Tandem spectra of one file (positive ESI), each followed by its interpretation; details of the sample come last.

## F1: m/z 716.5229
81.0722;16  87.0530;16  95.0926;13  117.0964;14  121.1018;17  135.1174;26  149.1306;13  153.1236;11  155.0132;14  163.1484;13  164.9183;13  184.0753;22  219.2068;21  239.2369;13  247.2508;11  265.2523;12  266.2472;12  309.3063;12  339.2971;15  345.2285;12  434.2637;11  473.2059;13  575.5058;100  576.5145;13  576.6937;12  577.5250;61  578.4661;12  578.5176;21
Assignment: Composition C39H75NO8P+; not identified further. It comes off at 447 s.

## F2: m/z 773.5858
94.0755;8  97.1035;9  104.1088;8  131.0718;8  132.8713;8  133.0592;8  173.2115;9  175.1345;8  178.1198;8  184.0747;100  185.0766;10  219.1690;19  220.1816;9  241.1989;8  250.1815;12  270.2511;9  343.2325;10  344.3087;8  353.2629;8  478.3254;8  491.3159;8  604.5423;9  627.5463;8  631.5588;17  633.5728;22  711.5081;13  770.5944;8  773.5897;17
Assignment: Tentative composition C42H82N2O8P+. A better scan would help confirm this. (p = 0.62). It comes off at 542 s.
Peak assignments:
219.1690 C10H23N2O3+
250.1815 C15H24NO2+
491.3159 C25H48O7P+
604.5423 C35H75NO4P+
711.5081 C39H72N2O7P+
773.5897 C42H82N2O8P+ precursor

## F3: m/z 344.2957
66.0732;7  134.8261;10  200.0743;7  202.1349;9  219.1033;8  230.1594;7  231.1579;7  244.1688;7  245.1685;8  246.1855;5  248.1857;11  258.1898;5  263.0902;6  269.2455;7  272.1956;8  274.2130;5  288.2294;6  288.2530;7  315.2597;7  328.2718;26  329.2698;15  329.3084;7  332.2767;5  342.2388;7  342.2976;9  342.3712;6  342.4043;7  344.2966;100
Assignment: Tentative composition C23H38NO+. A better scan would help confirm this. It comes off at 615 s.

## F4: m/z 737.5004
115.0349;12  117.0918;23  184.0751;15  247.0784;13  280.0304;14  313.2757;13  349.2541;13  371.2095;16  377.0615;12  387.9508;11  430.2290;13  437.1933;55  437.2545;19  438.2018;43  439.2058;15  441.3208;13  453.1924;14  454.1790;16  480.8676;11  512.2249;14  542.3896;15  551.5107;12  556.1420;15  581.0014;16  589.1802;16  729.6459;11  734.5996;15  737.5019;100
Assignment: Low-mass fragments fit 117.0918 C6H13O2+. No formula scored well. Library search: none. It comes off at 368 s.

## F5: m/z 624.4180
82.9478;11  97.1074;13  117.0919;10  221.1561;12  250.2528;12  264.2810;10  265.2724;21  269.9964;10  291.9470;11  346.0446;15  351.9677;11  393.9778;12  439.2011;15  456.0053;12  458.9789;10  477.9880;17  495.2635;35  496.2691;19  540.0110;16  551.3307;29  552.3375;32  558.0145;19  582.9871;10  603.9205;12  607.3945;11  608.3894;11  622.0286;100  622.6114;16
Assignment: Neutral losses: NH3 to 607.3945. Low-mass fragments fit 117.0919 C6H13O2+. No formula scored well. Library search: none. It comes off at 691 s.

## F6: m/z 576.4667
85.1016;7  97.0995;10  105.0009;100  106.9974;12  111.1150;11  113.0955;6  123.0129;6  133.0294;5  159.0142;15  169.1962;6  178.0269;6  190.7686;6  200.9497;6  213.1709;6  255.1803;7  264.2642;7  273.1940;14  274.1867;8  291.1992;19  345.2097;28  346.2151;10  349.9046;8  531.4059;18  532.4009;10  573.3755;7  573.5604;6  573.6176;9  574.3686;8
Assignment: Tentative composition C32H66NO5S+. A better scan would help confirm this. (p = 0.76). It comes off at 653 s.
Peak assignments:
85.1016 C6H13+
105.0009 C3H5O2S+
106.9974 C2H3O5+
113.0955 C7H13O+
133.0294 C8H5O2+
169.1962 C12H25+
291.1992 C15H31O3S+
531.4059 C30H59O5S+
532.4009 C29H58NO5S+

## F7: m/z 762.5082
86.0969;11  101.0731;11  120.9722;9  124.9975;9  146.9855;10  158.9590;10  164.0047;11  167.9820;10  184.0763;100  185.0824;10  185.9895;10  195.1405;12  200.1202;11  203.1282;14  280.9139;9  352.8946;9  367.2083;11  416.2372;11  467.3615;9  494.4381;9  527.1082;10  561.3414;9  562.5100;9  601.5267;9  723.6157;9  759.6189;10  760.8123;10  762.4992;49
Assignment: Tentative composition C43H73NO8P+. It comes off at 758 s.
Peak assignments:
86.0969 C5H12N+
146.9855 C4H4O4P+
184.0763 C12H10NO+
203.1282 C10H19O4+
367.2083 C27H27O+
494.4381 C34H56NO+
762.4992 C43H73NO8P+ precursor

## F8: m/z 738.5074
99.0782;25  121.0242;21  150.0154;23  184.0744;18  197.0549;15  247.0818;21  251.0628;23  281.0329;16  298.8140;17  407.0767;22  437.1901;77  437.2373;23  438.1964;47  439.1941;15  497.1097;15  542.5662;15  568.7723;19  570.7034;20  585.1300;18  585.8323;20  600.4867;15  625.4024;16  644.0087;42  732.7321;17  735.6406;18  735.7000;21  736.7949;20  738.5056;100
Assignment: Tentative composition C41H73NO8P+. It comes off at 370 s.

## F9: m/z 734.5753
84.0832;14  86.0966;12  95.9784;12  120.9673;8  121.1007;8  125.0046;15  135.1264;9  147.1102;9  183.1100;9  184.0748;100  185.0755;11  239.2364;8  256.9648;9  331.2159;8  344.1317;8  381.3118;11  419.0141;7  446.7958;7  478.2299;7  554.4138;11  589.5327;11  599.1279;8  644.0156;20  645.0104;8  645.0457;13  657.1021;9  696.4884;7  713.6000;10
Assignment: Tentative composition C40H81NO8P+. Likely class: Glycerophospholipids. (p = 0.66). It comes off at 417 s.
Peak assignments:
86.0966 C5H12N+
120.9673 C2H2O4P+
121.1007 C9H13+
239.2364 C16H31O+
381.3118 C20H46O4P+
554.4138 C28H61NO7P+
589.5327 C35H74O4P+

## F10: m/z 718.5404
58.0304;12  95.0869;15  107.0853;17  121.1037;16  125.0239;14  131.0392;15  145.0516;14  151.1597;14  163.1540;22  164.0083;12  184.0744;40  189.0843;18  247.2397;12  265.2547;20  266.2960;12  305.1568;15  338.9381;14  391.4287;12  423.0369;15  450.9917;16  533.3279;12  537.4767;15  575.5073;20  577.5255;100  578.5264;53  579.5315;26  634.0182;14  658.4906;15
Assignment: Composition C39H77NO8P+; not identified further. Likely class: Glycerophospholipids. (p = 0.98). It comes off at 748 s.
Peak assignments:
95.0869 C7H11+
107.0853 C8H11+
125.0239 C6H5O3+
265.2547 C18H33O+
391.4287 C28H55+
533.3279 C27H50O8P+
575.5073 C37H67O4+
578.5264 C33H73NO4P+

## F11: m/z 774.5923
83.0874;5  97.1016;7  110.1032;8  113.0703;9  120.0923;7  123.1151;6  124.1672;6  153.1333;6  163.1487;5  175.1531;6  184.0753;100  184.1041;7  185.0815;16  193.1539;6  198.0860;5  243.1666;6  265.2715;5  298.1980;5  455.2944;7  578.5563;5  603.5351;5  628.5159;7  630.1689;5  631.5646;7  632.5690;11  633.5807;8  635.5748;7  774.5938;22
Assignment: Low-mass fragments fit 163.1487 C12H19+, 97.1016 C7H13+. No formula scored well. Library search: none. It comes off at 560 s.

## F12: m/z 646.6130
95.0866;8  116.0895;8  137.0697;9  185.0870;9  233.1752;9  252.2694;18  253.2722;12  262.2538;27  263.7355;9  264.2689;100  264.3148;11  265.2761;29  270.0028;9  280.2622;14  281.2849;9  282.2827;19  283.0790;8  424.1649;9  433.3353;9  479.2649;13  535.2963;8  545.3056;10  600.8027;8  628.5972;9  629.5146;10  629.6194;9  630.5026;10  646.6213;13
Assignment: C42H80NO3+; most likely C42H79NO3 as [M+H]+. No structure assigned. Likely class: Sphingolipids. (p = 0.89). It comes off at 666 s.
Peak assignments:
95.0866 C7H11+
252.2694 C17H34N+
262.2538 C18H32N+
264.2689 C18H34N+
280.2622 C18H34NO+
281.2849 C19H37O+

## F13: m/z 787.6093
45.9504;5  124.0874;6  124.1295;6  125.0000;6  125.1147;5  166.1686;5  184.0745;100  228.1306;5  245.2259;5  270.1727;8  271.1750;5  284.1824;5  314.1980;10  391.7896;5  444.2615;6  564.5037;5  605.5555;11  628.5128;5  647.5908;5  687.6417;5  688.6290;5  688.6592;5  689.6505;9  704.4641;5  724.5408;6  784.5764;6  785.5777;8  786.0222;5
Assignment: Tentative composition C44H85NO8P+. The selected precursor is its M+1 isotope peak. (p = 0.68). It comes off at 641 s.

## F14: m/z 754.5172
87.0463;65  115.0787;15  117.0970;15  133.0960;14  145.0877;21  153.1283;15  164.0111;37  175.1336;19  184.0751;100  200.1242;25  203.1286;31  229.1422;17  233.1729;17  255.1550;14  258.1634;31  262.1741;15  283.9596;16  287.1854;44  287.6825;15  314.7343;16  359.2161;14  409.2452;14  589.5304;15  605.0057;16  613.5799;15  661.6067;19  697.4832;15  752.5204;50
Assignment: Low-mass fragments fit 153.1283 C10H17O+, 133.0960 C5H13N2O2+. No formula scored well. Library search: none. It comes off at 611 s.

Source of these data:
Mass spectrometer: maXis
Study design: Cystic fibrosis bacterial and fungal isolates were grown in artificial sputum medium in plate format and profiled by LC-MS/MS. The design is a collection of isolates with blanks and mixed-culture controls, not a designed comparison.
Run type: blank
Project: CF Strains ASM Media
